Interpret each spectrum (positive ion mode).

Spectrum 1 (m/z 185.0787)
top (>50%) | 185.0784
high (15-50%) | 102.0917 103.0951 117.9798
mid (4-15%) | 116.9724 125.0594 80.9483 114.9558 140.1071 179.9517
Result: No formula scored well. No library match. Retention 64 s.

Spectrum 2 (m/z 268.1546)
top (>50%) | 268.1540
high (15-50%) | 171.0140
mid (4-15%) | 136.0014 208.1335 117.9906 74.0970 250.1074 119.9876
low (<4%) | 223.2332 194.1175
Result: Neutral losses: C2H4O2 to 208.1335. Composition C14H22NO4+; not identified further. A better scan would help confirm this. Retention 64 s.

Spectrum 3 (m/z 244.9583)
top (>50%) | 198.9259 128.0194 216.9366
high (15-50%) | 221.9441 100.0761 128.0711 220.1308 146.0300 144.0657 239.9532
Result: No formula scored well. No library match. Retention 65 s.

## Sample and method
Source given for the study: environmental samples
Acquired on: Q Exactive
Study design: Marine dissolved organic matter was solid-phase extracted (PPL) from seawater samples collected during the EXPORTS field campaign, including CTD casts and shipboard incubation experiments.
Setting: shipboard incubation experiment
Material: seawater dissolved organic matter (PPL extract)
Method: LC-MS/MS positive mode, Q Exactive
Project: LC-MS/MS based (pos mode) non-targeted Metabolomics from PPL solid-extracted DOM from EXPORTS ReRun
Keywords: dom, EXPORTS, Marine Metabolomics
MassIVE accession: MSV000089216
